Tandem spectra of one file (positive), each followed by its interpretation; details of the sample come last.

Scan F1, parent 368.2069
351.1812,36.6 = C19H27O6+ (loss of NH3); 351.1438,100.0; 333.1697,66.1 = C19H25O5+ (loss of H2O + NH3); 333.1326,45.1; 315.1587,38.2 = C19H23O4+ (loss of 2 H2O + NH3); 305.1379,50.4 = C17H21O5+ (loss of C2H9NO); 287.1638,23.9 = C18H23O3+ (loss of CH7NO3); 287.1277,25.8 = C17H19O4+ (loss of C2H11NO2); 277.1432,21.4 = C16H21O4+ (loss of C3H9NO2); 259.1329,17.4 = C16H19O3+ (loss of C3H11NO3).
Result: Likely formula C19H26O6 ([M+NH4]+, ion C19H30NO6+). Estimated probability 0.99. Eluted at 5.9 min.

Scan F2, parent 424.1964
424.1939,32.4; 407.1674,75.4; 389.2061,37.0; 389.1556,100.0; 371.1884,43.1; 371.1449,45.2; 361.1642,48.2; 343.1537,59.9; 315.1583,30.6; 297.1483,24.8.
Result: Likely formula C21H26O8 ([M+NH4]+, ion C21H30NO8+). Eluted at 6.0 min.

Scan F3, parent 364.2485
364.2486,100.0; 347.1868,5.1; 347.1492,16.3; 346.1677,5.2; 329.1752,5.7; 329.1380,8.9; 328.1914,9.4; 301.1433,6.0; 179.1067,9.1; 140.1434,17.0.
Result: Ion formula probably C21H34NO4+. A better scan would help confirm this. Eluted at 6.0 min.

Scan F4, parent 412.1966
395.1689,71.7 = C20H27O8+ (loss of NH3); 377.1974,24.2; 377.1575,100.0; 359.1859,25.9; 359.1485,54.0 = C20H23O6+ (loss of 2 H2O + NH3); 349.1645,41.0 = C19H25O6+ (loss of CH5NO2); 331.1534,42.4 = C19H23O5+ (loss of CH7NO3); 313.1426,29.1 = C19H21O4+ (loss of CH9NO4); 303.1585,19.9 = C18H23O4+ (loss of C2H7NO4); 285.1482,20.8 = C18H21O3+ (loss of C2H9NO5).
Result: Likely formula C20H26O8 ([M+NH4]+, ion C20H30NO8+). Estimated probability 0.97. Eluted at 6.0 min.

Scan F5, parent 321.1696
321.1701,100.0 = C18H25O5+ (precursor); 303.1587,81.1 = C18H23O4+ (loss of H2O); 289.1168,26.4; 285.1481,29.3 = C18H21O3+ (loss of 2 H2O); 275.1641,28.3 = C17H23O3+ (loss of CH2O2); 261.1487,24.9 = C16H21O3+ (loss of C2H4O2); 257.1539,35.0 = C17H21O2+ (loss of CH2O2 + H2O); 247.1096,25.3; 229.0971,33.4; 145.1011,22.1 = C11H13+ (loss of C7H12O5).
Result: Likely formula C18H24O5 ([M+H]+, ion C18H25O5+). Estimated probability 0.87. Eluted at 6.0 min.

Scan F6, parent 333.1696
333.1705,100.0 = C19H25O5+ (precursor); 315.1590,60.8 = C19H23O4+ (loss of H2O); 297.1484,32.2 = C19H21O3+ (loss of 2 H2O); 287.1637,37.2 = C18H23O3+ (loss of CH2O2); 287.0844,80.0; 273.1490,20.7 = C17H21O3+ (loss of C2H4O2); 269.1539,44.8 = C18H21O2+ (loss of CH2O2 + H2O); 255.1378,24.3 = C17H19O2+ (loss of C2H6O3); 227.1427,21.4 = C16H19O+ (loss of C3H6O4); 157.1013,22.4 = C12H13+ (loss of C7H12O5).
Result: Composition C19H25O5+; not identified further. Estimated probability 0.99. Eluted at 6.0 min.

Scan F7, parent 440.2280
423.2061,37.5; 423.1556,75.0; 405.1985,100.0; 405.1525,79.2; 387.1805,76.7 = C22H27O6+ (loss of 2 H2O + NH3); 377.1561,41.4; 369.1691,37.0 = C22H25O5+ (loss of H9NO3); 359.1844,44.8 = C21H27O5+ (loss of CH7NO3); 359.1500,47.7 = C20H23O6+ (loss of C2H11NO2); 341.1751,45.3 = C21H25O4+ (loss of CH9NO4).
Result: Likely formula C22H30O8 ([M+NH4]+, ion C22H34NO8+). Estimated probability 0.91. Eluted at 6.1 min.

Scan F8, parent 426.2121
426.2173,42.8 = C21H32NO8+ (precursor); 409.1906,47.7; 408.2126,95.1; 391.1766,100.0; 391.1364,22.6; 373.1641,54.4 = C21H25O6+ (loss of 2 H2O + NH3); 363.1797,30.8 = C20H27O6+ (loss of CH5NO2); 345.1698,57.8 = C20H25O5+ (loss of CH7NO3); 331.1542,23.7 = C19H23O5+ (loss of C2H9NO3); 327.1591,35.7 = C20H23O4+ (loss of CH9NO4).
Result: Likely formula C21H28O8 ([M+NH4]+, ion C21H32NO8+). Estimated probability 0.86. Eluted at 6.2 min.

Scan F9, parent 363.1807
363.1812,74.8 = C20H27O6+ (precursor); 345.1703,45.5 = C20H25O5+ (loss of H2O); 327.1590,32.3 = C20H23O4+ (loss of 2 H2O); 317.1742,21.0 = C19H25O4+ (loss of CH2O2); 299.2042,100.0; 299.1642,29.9 = C19H23O3+ (loss of CH2O2 + H2O); 281.1536,20.9 = C19H21O2+ (loss of CH6O4); 257.1536,18.4 = C17H21O2+ (loss of C3H6O4); 239.1432,19.1 = C17H19O+ (loss of C3H8O5); 200.0705,17.8.
Result: Likely formula C20H26O6 ([M+H]+, ion C20H27O6+). Estimated probability 0.84. Eluted at 6.2 min.

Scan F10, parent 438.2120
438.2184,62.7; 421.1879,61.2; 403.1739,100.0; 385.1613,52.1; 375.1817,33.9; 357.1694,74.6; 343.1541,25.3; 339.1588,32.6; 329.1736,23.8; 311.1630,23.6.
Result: Precursor loses H2O + NH3 to 403.1739. No confident formula. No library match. Eluted at 6.2 min.

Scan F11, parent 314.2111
314.2111,100.0 = C20H28NO2+ (precursor); 297.1691,1.8; 279.1589,1.8; 247.1561,1.5; 215.1670,57.3 = C15H21N+•; 214.1591,5.6 = C15H20N+ (loss of C5H8O2); 213.1792,1.9; 200.1432,22.5 = C14H18N+ (loss of C6H10O2); 187.1353,3.2; 186.1275,1.5.
Result: Composition C20H28NO2+; not identified further. A better scan would help confirm this. Estimated probability 0.91. Eluted at 6.2 min.

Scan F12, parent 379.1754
379.1713,100.0 = C20H27O7+ (precursor); 362.1670,35.2; 361.2463,86.7; 361.1634,51.9 = C20H25O6+ (loss of H2O); 343.1535,42.8 = C20H23O5+ (loss of 2 H2O); 333.1685,23.5; 315.1625,39.5; 297.1476,28.8 = C19H21O3+ (loss of CH6O4); 283.1058,26.3; 269.1528,24.8 = C18H21O2+ (loss of C2H6O5).
Result: Likely formula C20H26O7 ([M+H]+, ion C20H27O7+). Estimated probability 0.92. Eluted at 6.3 min.

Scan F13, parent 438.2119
421.1861,71.3 = C22H29O8+ (loss of NH3); 403.2135,21.7; 403.1722,100.0; 385.2077,26.7; 385.1613,51.4; 375.1803,44.9 = C21H27O6+ (loss of CH5NO2); 357.1693,51.8 = C21H25O5+ (loss of CH7NO3); 339.1590,35.7 = C21H23O4+ (loss of CH9NO4); 329.1740,24.9 = C20H25O4+ (loss of C2H7NO4); 255.1377,21.8 = C17H19O2+ (loss of C5H13NO6).
Result: Likely formula C22H28O8 ([M+NH4]+, ion C22H32NO8+). Estimated probability 0.95. Eluted at 6.5 min.

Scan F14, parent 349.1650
349.1642,100.0 = C19H25O6+ (precursor); 331.1905,42.8; 331.1536,75.3 = C19H23O5+ (loss of H2O); 313.1790,25.6; 313.1428,29.6 = C19H21O4+ (loss of 2 H2O); 303.1587,42.0 = C18H23O4+ (loss of CH2O2); 285.1480,42.3 = C18H21O3+ (loss of CH2O2 + H2O); 257.1535,25.8 = C17H21O2+ (loss of C2H4O4); 243.1374,29.1 = C16H19O2+ (loss of C3H6O4); 157.1007,27.7 = C12H13+ (loss of C7H12O6).
Result: Likely formula C19H24O6 ([M+H]+, ion C19H25O6+). Estimated probability 0.87. Eluted at 6.5 min.

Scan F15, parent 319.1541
319.1537,100.0 = C18H23O5+ (precursor); 301.1794,50.5; 301.1431,48.3 = C18H21O4+ (loss of H2O); 287.1378,29.7; 283.1684,29.2; 273.1482,41.4 = C17H21O3+ (loss of CH2O2); 255.1374,25.0 = C17H19O2+ (loss of CH2O2 + H2O); 227.1431,23.8 = C16H19O+ (loss of C2H4O4); 213.1280,27.7 = C15H17O+ (loss of C3H6O4); 159.1168,20.2 = C12H15+ (loss of C6H8O5).
Result: Composition C18H23O5+; not identified further. Possibly formed in the source. Estimated probability 1.00. Eluted at 6.5 min.

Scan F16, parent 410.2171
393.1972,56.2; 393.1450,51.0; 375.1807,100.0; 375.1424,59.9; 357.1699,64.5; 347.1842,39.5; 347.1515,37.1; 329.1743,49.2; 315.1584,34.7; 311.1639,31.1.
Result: Precursor loses H2O + NH3 to 375.1807. No confident formula. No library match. Eluted at 6.6 min.

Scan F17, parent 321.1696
321.1681,100.0 = C18H25O5+ (precursor); 303.1574,61.7; 285.1473,30.7; 275.1628,37.8; 257.1526,34.6; 189.1275,22.4 = C13H17O+ (loss of C5H8O4); 171.1169,25.5 = C13H15+ (loss of C5H10O5); 161.0961,48.6 = C11H13O+ (loss of C7H12O4); 145.1012,28.1 = C11H13+ (loss of C7H12O5); 143.0854,29.8 = C11H11+ (loss of C7H14O5).
Result: Likely formula C18H24O5 ([M+H]+, ion C18H25O5+). Estimated probability 0.88. Eluted at 6.6 min.

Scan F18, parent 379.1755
379.1744,100.0 = C20H27O7+ (precursor); 362.1658,39.3; 361.1618,59.4; 343.1536,41.3 = C20H23O5+ (loss of 2 H2O); 333.1714,33.7; 315.1588,36.8 = C19H23O4+ (loss of CH2O2 + H2O); 255.1381,30.9 = C17H19O2+ (loss of C3H8O5); 171.1170,30.2 = C13H15+; 119.0857,29.0 = C9H11+; 81.0701,31.5 = C6H9+.
Result: Likely formula C20H26O7 ([M+H]+, ion C20H27O7+). Estimated probability 0.93. Eluted at 6.6 min.

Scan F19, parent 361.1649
361.1630,100.0 = C20H25O6+ (precursor); 343.1905,21.1; 343.1537,36.1 = C20H23O5+ (loss of H2O); 325.1734,13.6; 325.1430,13.1 = C20H21O4+ (loss of 2 H2O); 315.1585,24.8 = C19H23O4+ (loss of CH2O2); 297.1476,20.9 = C19H21O3+ (loss of CH2O2 + H2O); 269.1533,15.4 = C18H21O2+ (loss of C2H4O4); 255.1371,14.0 = C17H19O2+ (loss of C3H6O4); 211.1483,12.5 = C16H19+ (loss of C4H6O6).
Result: Likely formula C20H24O6 ([M+H]+, ion C20H25O6+). Estimated probability 0.74. Eluted at 6.6 min.

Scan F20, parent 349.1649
349.1639,100.0 = C19H25O6+ (precursor); 331.1905,51.3; 331.1537,65.2 = C19H23O5+ (loss of H2O); 317.0957,37.1; 313.1741,30.9; 313.1483,30.2; 303.1588,39.2 = C18H23O4+ (loss of CH2O2); 285.1844,30.1; 285.1487,43.5 = C18H21O3+ (loss of CH2O2 + H2O); 257.1532,36.2 = C17H21O2+ (loss of C2H4O4).
Result: Likely formula C19H24O6 ([M+H]+, ion C19H25O6+). Estimated probability 0.87. Eluted at 6.7 min.

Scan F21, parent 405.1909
405.1898,100.0 = C22H29O7+ (precursor); 387.1781,44.3; 369.1696,20.6 = C22H25O5+ (loss of 2 H2O); 359.1853,20.1 = C21H27O5+ (loss of CH2O2); 341.1753,25.5 = C21H25O4+ (loss of CH2O2 + H2O); 183.1168,26.2 = C14H15+; 171.1167,19.5 = C13H15+; 157.1013,23.4 = C12H13+; 145.1012,19.0 = C11H13+; 93.0699,17.8 = C7H9+.
Result: Likely formula C22H28O7 ([M+H]+, ion C22H29O7+). Estimated probability 0.83. Eluted at 6.8 min.

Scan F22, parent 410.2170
393.1969,51.3; 393.1528,33.7; 375.1821,100.0; 375.1357,27.3; 357.1700,44.8 = C21H25O5+ (loss of 2 H2O + NH3); 347.1866,29.4; 329.1744,48.4 = C20H25O4+ (loss of CH7NO3); 315.1582,19.5 = C19H23O4+ (loss of C2H9NO3); 311.1634,22.1 = C20H23O3+ (loss of CH9NO4); 283.1689,25.5 = C19H23O2+ (loss of C2H9NO5).
Result: Likely formula C21H28O7 ([M+NH4]+, ion C21H32NO7+). Estimated probability 0.96. Eluted at 6.8 min.

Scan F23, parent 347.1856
347.1853,100.0 = C20H27O5+ (precursor); 329.1779,55.1; 329.1378,32.2; 311.1638,25.9 = C20H23O3+ (loss of 2 H2O); 301.1796,30.6 = C19H25O3+ (loss of CH2O2); 297.1222,48.6; 283.1690,30.9 = C19H23O2+ (loss of CH2O2 + H2O); 271.1077,24.8; 255.1126,29.7; 157.1011,22.6 = C12H13+ (loss of C8H14O5).
Result: Composition C20H27O5+; not identified further. Estimated probability 0.96. Eluted at 7.0 min.
Ranked candidates for C20H26O5 [M+H]+: 0.13 CC1CC2OC(=O)C3(C)CCCC(C)(C23)C12CC(=O)C1(C=COC1)O2; 0.04 COC(=O)C1C2C3(C)CC(O)CC2(OC3=O)C2CC3C4CC12CC34C; 0.03 CC1CC2OC(=O)C3(C)C(=O)CCC(C)(C23)C12CCC1(C=COC1)O2; 0.80 other

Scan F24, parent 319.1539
319.1534,100.0 = C18H23O5+ (precursor); 301.1791,52.7; 301.1429,52.1 = C18H21O4+ (loss of H2O); 283.1688,23.6; 273.1482,43.5 = C17H21O3+ (loss of CH2O2); 259.1320,25.9 = C16H19O3+ (loss of C2H4O2); 255.1371,26.9 = C17H19O2+ (loss of CH2O2 + H2O); 213.1271,24.3 = C15H17O+ (loss of C3H6O4); 171.1168,24.6 = C13H15+ (loss of C5H8O5); 157.1013,30.4 = C12H13+ (loss of C6H10O5).
Result: Likely formula C18H22O5 ([M+H]+, ion C18H23O5+). Estimated probability 0.86. Eluted at 7.1 min.

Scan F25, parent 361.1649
361.1630,100.0 = C20H25O6+ (precursor); 343.1912,25.9; 343.1533,35.8 = C20H23O5+ (loss of H2O); 315.1585,13.7 = C19H23O4+ (loss of CH2O2); 297.1484,20.7 = C19H21O3+ (loss of CH2O2 + H2O); 269.1537,12.3 = C18H21O2+ (loss of C2H4O4); 255.1364,15.5; 173.0959,12.0 = C12H13O+ (loss of C8H12O5); 119.0856,12.8 = C9H11+; 109.0648,13.0 = C7H9O+.
Result: Likely formula C20H24O6 ([M+H]+, ion C20H25O6+). Estimated probability 0.75. Eluted at 7.2 min.

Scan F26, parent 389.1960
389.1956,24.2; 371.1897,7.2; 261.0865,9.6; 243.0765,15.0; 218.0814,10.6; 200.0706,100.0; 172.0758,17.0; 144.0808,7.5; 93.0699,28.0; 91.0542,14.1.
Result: Composition C22H29O6+; not identified further. A better scan would help confirm this. Much of the strong signal is not assigned to this ion. Eluted at 7.3 min.

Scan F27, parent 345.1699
345.1689,100.0 = C20H25O5+ (precursor); 327.1958,18.8; 327.1584,28.9 = C20H23O4+ (loss of H2O); 313.1160,26.2; 299.1636,22.8 = C19H23O3+ (loss of CH2O2); 295.1066,33.5; 281.1530,22.9 = C19H21O2+ (loss of CH2O2 + H2O); 253.0972,18.0; 193.0855,16.6 = C11H13O3+ (loss of C9H12O2); 175.0754,32.8 = C11H11O2+ (loss of C9H14O3).
Result: Composition C20H25O5+; not identified further. Estimated probability 0.99. Eluted at 7.3 min.

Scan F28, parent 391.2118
391.2128,54.5 = C22H31O6+ (precursor); 373.2054,27.7; 373.1634,17.7; 347.2212,17.8 = C21H31O4+ (loss of CO2); 273.1835,28.5; 211.1483,40.6 = C16H19+ (loss of C6H12O6); 149.0232,100.0 = C8H5O3+; 135.0804,17.0 = C9H11O+; 131.0854,16.9 = C10H11+; 107.0855,17.5 = C8H11+.
Result: Likely formula C22H30O6 ([M+H]+, ion C22H31O6+). Estimated probability 0.82. Eluted at 7.4 min.

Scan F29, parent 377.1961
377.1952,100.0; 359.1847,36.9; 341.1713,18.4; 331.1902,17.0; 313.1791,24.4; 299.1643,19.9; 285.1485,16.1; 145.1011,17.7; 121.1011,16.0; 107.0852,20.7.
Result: Precursor loses H2O to 359.1847, CH2O2 to 331.1902, CH2O2 + H2O to 313.1791. Fragments with one fitting formula: 145.1011 C11H13+, 121.1011 C9H13+, 107.0852 C8H11+. No confident formula. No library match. Eluted at 7.5 min.

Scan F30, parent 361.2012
361.2012,100.0 = C21H29O5+ (precursor); 343.1881,73.2; 343.1530,60.3; 325.1807,38.3 = C21H25O3+ (loss of 2 H2O); 315.1580,54.3 = C19H23O4+ (loss of C2H6O); 297.1842,32.0 = C20H25O2+ (loss of CH2O2 + H2O); 297.1471,32.5; 269.1532,35.2 = C18H21O2+ (loss of C3H8O3); 145.1013,36.3 = C11H13+; 107.0856,31.4 = C8H11+.
Result: Likely formula C21H28O5 ([M+H]+, ion C21H29O5+). Estimated probability 0.76. Eluted at 7.5 min.
Ranked candidates for C21H28O5 [M+H]+: 0.29 Cortisone, CC12CCC(=O)C=C1CCC1C2C(=O)CC2(C)C1CCC2(O)C(=O)CO; 0.07 Aldosterone, CC12CCC(=O)C=C1CCC1C2C(O)CC2(C=O)C(C(=O)CO)CCC12; 0.64 other

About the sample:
Source given for the study: environmental samples
Instrument: Q Exactive
This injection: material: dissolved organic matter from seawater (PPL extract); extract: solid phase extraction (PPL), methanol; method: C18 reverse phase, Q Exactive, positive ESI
Title: Lab ETNP 2017 and 2018
Accession: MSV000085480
